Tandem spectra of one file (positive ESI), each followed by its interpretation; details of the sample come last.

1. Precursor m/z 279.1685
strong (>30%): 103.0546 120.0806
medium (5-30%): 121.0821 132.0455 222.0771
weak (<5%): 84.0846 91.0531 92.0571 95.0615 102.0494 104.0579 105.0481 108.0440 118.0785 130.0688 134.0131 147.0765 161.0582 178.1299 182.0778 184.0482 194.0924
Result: Tentatively 2-[[(2S)-2-amino-3-phenylpropanoyl]amino]hexanoic acid, CCCCC(NC(=O)C(N)Cc1ccccc1)C(=O)O or a related isomer (C15H22N2O3, [M+H]+). Class: Carboxylic acids and derivatives. (p = 0.52). Elutes at 202 s.
Peaks: m/z 91.0531 C7H7+ (loss of C8H16N2O3) | m/z 103.0546 C8H7+ (loss of C7H16N2O3) | m/z 108.0440 C6H6NO+ (loss of C9H17NO2) | m/z 120.0806 C8H10N+ (loss of C7H13NO3)

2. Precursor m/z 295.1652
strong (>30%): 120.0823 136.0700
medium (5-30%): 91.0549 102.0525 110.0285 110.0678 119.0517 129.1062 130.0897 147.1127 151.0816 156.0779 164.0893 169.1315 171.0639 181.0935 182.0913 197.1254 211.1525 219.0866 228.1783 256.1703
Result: Composition C15H23N2O4+; not identified further. A better scan would help confirm this. Much of the strong signal is not assigned to this ion. Elutes at 166 s.

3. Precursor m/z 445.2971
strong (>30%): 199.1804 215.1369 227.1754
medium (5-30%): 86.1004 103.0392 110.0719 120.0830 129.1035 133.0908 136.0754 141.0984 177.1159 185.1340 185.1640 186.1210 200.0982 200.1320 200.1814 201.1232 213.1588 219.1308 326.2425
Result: Best ion formula, uncertain: C21H41N4O6+. A better scan would help confirm this. (p = 0.64). Elutes at 196 s.
Peaks: m/z 103.0392 C4H7O3+ | m/z 110.0719 C5H8N3+ | m/z 136.0754 C8H10NO+ | m/z 185.1640 C10H21N2O+ | m/z 199.1804 C11H23N2O+ | m/z 201.1232 C9H17N2O3+ | m/z 213.1588 C11H21N2O2+ | m/z 227.1754 C12H23N2O2+ | m/z 326.2425 C17H32N3O3+ (loss of C4H9NO3)

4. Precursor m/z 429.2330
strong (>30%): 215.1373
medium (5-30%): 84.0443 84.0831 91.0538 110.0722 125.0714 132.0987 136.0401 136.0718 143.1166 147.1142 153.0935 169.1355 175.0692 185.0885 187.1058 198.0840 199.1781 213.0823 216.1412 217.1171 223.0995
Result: Ion C19H33N4O7+, likely [M+H]+ of C19H32N4O7; structure open. Class: Polypeptides. A better scan would help confirm this. (p = 0.90). Elutes at 172 s.
Peaks: m/z 84.0443 C4H6NO+ | m/z 91.0538 C7H7+ | m/z 125.0714 C6H9N2O+ | m/z 136.0718 C3H10N3O3+ | m/z 143.1166 C7H15N2O+ | m/z 213.0823 C4H13N4O6+ | m/z 215.1373 C10H19N2O3+ | m/z 217.1171 C9H17N2O4+
Chance of each structure for C19H32N4O7 [M+H]+: 11% CC(C)C(N)C(=O)NC(CC(=O)O)C(=O)N1CCCC1C(=O)NC(C(=O)O)C(C)C (in silico) | 89% not listed

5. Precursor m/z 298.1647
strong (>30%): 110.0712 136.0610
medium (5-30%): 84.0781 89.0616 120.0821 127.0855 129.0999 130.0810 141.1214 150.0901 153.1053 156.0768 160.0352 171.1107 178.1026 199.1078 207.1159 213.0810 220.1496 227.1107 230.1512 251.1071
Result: No annotation. Elutes at 165 s.

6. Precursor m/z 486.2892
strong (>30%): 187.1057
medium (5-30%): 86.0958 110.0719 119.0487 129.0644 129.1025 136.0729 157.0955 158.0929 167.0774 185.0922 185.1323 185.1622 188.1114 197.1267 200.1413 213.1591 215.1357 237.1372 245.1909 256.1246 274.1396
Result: Ion C22H40N5O7+, likely [M+H]+ of C22H39N5O7; structure open. Class: Polypeptides. A better scan would help confirm this. (p = 0.92). Elutes at 175 s.
Peaks: m/z 86.0958 C5H12N+ | m/z 110.0719 C5H8N3+ | m/z 119.0487 C8H7O+ | m/z 129.1025 C6H13N2O+ | m/z 158.0929 C6H12N3O2+ | m/z 185.0922 C8H13N2O3+ | m/z 185.1323 C14H17+ | m/z 213.1591 C11H21N2O2+ | m/z 237.1372 C16H17N2+ | m/z 245.1909 C17H25O+ | m/z 256.1246 C6H18N5O6+ | m/z 274.1396 C11H20N3O5+
Chance of each structure for C22H39N5O7 [M+H]+: 30% CC(C)CC(NC(=O)C(N)C(C)C)C(=O)NC(CO)C(=O)N1CCCC1C(=O)NC(C)C(=O)O | 5% CCC(C)C(NC(=O)C(N)C(C)C)C(=O)NC(CO)C(=O)N1CCCC1C(=O)NC(C)C(=O)O (in silico) | 65% not listed

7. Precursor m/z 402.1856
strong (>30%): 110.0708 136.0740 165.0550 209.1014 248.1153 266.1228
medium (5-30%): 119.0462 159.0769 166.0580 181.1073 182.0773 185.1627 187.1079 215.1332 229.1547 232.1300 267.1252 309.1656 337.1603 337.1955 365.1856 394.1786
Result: No annotation. Elutes at 169 s.

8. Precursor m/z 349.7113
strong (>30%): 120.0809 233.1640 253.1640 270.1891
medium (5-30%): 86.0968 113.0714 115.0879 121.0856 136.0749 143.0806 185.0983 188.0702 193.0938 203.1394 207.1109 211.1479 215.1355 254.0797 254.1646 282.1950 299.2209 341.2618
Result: By mass alone: 143.0806 C6H11N2O2+, 120.0809 C8H10N+, 113.0714 C5H9N2O+, 86.0968 C5H12N+. Commonly read as 120.0809 (phenylalanine immonium), though other structures fit. Elutes at 193 s.

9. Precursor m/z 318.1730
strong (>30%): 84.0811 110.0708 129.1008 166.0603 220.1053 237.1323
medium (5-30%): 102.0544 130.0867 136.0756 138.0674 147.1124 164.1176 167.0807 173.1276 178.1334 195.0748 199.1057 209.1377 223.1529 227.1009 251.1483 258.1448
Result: By mass alone: 147.1124 C6H15N2O2+, 130.0867 C6H12NO2+, 102.0544 C4H8NO2+, 84.0811 C5H10N+. Commonly read as 84.0811 (lysine or pipecolate immonium), though other structures fit. Elutes at 172 s.

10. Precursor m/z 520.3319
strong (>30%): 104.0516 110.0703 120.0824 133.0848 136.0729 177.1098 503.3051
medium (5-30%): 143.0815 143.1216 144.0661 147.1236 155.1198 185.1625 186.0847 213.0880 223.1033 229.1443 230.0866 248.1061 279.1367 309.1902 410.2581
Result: Best ion formula, uncertain: C22H50NO12+. A better scan would help confirm this. Elutes at 197 s.

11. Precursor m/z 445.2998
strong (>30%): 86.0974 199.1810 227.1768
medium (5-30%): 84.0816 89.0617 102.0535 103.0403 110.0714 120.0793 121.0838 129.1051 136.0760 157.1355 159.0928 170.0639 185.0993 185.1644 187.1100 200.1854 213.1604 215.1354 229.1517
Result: Composition C21H41N4O6+; not identified further. A better scan would help confirm this. Elutes at 197 s.

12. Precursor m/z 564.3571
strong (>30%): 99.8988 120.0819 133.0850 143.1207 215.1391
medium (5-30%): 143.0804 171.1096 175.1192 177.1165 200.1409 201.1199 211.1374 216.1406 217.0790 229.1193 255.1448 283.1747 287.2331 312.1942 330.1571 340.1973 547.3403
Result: Best ion formula, uncertain: C24H54NO13+. A better scan would help confirm this. Much of the strong signal is not assigned to this ion. Elutes at 194 s.

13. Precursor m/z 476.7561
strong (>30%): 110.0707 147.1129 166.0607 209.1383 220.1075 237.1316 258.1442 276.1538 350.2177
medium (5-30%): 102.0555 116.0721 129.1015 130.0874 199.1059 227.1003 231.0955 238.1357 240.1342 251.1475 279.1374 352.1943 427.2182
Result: By mass alone: 110.0707 C5H8N3+, 102.0555 C4H8NO2+. Commonly read as 110.0707 (histidine immonium), though other structures fit. Elutes at 172 s.

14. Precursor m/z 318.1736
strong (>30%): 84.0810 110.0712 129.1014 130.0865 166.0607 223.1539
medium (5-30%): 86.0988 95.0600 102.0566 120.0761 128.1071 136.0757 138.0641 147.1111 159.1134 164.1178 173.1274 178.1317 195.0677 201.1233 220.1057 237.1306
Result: By mass alone: 130.0865 C6H12NO2+, 128.1071 C7H14NO+, 95.0600 C5H7N2+, 84.0810 C5H10N+. Commonly read as 84.0810 (lysine or pipecolate immonium), though other structures fit. Elutes at 170 s.

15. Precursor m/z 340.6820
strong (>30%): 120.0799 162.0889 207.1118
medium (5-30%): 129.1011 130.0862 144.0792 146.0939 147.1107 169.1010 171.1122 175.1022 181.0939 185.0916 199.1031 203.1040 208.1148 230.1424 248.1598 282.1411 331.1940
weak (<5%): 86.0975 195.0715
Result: By mass alone: 120.0799 C8H10N+. Commonly read as 120.0799 (phenylalanine immonium), though other structures fit. Elutes at 169 s.

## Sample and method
The study covers: Homo sapiens, Bacteria
Mass spectrometer: Orbitrap Fusion
Preparation in this study: Fecal samples; TMT MS3 quantitative proteomics on Orbitrap Fusion; metabolomics by LC-MS/MS on Bruker Maxis qTOF.
Study: UC Severity Multiomics MSV000082094
Repository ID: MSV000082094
